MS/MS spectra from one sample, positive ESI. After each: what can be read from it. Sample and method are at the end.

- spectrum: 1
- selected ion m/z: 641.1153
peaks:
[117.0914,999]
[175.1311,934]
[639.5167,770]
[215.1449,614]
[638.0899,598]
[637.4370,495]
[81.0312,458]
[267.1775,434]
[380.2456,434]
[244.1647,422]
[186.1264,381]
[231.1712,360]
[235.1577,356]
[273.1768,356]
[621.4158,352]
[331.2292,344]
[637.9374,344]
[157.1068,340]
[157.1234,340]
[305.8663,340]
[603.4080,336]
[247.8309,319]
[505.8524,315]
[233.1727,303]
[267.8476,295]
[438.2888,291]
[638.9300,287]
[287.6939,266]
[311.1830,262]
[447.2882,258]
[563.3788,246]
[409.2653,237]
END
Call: Best ion formula, uncertain: C30H25O16+. This scan alone may not settle the call. Much of the strong signal is not assigned to this ion. RT = 586 s

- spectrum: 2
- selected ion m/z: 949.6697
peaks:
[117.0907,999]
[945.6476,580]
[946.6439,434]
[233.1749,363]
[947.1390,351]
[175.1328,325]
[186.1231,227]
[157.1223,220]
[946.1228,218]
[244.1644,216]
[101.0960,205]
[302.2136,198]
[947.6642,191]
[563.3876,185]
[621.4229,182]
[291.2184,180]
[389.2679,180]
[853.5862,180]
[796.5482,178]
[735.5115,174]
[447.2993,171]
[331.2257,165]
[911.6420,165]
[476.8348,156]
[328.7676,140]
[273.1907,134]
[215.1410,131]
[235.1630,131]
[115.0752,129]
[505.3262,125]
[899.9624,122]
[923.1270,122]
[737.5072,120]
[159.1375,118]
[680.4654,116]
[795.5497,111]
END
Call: Low-mass fragments fit 157.1223 C9H17O2+, 115.0752 C6H11O2+, 101.0960 C6H13O+. RT = 587 s

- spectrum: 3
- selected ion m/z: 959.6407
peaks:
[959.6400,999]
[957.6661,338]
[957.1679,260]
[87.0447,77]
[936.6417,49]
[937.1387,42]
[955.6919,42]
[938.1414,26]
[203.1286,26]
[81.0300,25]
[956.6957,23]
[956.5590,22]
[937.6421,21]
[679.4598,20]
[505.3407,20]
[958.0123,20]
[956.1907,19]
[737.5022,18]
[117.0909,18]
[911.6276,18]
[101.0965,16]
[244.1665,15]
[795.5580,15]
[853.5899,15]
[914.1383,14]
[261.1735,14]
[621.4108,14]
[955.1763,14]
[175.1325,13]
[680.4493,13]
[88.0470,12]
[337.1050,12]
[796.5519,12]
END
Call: Low-mass fragments fit 117.0909 C6H13O2+, 87.0447 C4H7O2+. RT = 592 s

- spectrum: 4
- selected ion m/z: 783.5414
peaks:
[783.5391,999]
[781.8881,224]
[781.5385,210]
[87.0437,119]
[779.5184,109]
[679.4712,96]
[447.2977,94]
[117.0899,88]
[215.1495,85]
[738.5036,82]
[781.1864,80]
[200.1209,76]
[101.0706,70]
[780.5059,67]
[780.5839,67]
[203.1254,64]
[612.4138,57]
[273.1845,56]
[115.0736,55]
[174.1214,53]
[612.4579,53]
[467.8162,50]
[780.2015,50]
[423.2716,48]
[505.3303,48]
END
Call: Low-mass fragments fit 101.0706 C4H9N2O+, 87.0437 C4H7O2+. RT = 586 s

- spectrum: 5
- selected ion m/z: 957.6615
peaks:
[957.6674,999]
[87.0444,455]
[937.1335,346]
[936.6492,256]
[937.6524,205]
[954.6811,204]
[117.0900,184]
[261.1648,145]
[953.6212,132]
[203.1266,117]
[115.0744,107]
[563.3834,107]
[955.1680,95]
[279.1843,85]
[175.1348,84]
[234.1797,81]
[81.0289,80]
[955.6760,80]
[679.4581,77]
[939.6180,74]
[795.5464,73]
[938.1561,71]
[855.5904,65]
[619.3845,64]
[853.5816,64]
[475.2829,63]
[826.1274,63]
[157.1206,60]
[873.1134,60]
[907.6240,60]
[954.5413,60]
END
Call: Neutral losses: HF to 937.6524. Low-mass fragments fit 87.0444 C4H7O2+. RT = 595 s

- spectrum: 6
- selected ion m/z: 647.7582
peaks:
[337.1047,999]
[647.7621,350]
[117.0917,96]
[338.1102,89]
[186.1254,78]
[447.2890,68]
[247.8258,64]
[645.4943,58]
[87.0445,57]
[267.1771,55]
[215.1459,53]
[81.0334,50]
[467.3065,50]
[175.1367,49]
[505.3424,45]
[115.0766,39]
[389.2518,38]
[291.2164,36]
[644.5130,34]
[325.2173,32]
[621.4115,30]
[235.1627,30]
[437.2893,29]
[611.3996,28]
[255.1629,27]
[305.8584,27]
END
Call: Low-mass fragments fit 87.0445 C4H7O2+, 81.0334 C5H5O+. RT = 593 s

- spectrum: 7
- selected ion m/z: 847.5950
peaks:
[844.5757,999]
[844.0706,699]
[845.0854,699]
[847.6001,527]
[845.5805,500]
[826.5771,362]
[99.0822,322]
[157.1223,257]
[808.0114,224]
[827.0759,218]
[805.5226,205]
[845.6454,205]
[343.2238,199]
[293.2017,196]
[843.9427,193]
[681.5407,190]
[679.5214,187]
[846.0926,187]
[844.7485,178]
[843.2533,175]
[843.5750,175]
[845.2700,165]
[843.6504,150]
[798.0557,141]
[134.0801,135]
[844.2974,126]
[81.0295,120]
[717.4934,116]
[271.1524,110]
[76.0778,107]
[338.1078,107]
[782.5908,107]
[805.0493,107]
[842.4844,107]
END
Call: Low-mass fragments fit 157.1223 C9H17O2+, 134.0801 C5H12NO3+. RT = 590 s

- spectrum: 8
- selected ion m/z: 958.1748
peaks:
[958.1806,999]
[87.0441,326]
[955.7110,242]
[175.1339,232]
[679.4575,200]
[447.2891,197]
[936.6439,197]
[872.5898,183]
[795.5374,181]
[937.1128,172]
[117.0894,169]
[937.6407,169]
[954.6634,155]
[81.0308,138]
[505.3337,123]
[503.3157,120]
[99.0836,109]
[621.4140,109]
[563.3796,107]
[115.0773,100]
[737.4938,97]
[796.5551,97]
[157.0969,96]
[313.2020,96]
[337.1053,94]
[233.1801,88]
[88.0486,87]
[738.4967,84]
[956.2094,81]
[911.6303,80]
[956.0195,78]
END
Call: Low-mass fragments fit 157.0969 C7H13N2O2+, 87.0441 C4H7O2+. RT = 589 s

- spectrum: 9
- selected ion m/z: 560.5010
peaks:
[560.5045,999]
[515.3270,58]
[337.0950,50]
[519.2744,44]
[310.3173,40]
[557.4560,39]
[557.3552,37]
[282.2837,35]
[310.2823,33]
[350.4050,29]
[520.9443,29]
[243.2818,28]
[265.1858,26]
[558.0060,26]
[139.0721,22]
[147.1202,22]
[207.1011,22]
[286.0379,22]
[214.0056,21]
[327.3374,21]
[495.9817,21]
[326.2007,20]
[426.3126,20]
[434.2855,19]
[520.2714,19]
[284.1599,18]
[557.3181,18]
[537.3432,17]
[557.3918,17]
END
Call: Best ion formula, uncertain: C36H66NO3+. This scan alone may not settle the call. RT = 594 s

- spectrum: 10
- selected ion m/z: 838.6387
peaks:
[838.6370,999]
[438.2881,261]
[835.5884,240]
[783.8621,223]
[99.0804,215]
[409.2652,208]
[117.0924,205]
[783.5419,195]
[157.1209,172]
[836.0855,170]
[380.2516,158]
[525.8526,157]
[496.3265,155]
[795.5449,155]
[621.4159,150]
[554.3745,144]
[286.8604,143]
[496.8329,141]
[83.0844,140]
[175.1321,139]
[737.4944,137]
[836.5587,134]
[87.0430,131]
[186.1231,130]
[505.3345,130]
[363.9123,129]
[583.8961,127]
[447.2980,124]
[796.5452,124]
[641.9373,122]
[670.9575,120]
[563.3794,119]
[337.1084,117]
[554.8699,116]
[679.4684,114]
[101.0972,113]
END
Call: Best ion formula, uncertain: C46H89NNaO10+. Another ion of the same compound would help confirm this. RT = 594 s

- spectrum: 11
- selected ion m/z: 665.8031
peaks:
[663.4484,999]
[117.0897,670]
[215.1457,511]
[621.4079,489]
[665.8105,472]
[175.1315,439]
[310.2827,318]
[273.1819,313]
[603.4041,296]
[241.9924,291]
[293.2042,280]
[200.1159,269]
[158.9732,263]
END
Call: Likely inorganic or metal-containing ion. This scan alone may not settle the call. Estimated probability 0.78. RT = 596 s

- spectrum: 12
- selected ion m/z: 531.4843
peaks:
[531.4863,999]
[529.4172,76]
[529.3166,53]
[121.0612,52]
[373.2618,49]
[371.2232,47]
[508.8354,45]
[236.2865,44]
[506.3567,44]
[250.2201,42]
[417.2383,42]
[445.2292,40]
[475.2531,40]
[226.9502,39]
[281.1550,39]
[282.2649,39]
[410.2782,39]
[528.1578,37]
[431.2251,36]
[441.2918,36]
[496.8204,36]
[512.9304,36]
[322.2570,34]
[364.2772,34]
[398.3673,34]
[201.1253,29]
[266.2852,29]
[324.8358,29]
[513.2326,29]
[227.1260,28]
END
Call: Best ion formula, uncertain: C32H64N2NaO2+. Another ion of the same compound would help confirm this. RT = 583 s

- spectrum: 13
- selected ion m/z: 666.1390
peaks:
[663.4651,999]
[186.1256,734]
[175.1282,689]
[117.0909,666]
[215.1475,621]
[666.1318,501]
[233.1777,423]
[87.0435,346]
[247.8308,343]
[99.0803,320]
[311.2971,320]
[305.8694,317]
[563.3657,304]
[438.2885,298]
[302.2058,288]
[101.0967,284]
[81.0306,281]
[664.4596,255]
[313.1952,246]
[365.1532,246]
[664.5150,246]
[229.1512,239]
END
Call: Likely inorganic or metal-containing ion. This scan alone may not settle the call. Estimated probability 0.78. RT = 597 s

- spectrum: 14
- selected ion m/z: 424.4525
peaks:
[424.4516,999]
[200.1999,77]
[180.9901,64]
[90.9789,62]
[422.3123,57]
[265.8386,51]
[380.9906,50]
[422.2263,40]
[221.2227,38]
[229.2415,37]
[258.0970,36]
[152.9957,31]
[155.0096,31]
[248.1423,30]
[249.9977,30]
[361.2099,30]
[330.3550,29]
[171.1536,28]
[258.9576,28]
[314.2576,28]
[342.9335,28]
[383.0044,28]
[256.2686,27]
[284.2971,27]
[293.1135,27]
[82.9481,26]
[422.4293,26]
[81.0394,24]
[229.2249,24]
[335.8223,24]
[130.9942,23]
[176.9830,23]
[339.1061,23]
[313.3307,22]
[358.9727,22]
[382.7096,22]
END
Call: Best ion formula, uncertain: C28H58NO+. This scan alone may not settle the call. RT = 597 s

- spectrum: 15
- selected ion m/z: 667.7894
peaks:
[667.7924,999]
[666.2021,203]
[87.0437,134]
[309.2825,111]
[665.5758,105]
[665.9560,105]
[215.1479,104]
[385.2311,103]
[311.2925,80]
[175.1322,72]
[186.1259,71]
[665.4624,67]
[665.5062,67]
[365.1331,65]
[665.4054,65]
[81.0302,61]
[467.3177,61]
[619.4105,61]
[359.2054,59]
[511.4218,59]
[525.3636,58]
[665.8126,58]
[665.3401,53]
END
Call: Likely inorganic or metal-containing ion. This scan alone may not settle the call. Estimated probability 0.76. RT = 594 s

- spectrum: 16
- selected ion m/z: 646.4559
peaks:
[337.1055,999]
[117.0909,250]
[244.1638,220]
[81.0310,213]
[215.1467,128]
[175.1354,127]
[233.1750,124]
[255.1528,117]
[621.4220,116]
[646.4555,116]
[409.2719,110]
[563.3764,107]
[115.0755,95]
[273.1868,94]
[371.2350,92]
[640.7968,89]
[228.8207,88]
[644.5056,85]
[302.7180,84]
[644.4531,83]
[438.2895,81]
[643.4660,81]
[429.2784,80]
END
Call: Low-mass fragments fit 117.0909 C6H13O2+, 115.0755 C6H11O2+. RT = 585 s

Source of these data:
Organism: Homo sapiens
Acquired on: maXis
Material: feces
Project: Danone fermentation study
Keywords: fecal, fermentation, fermented foods
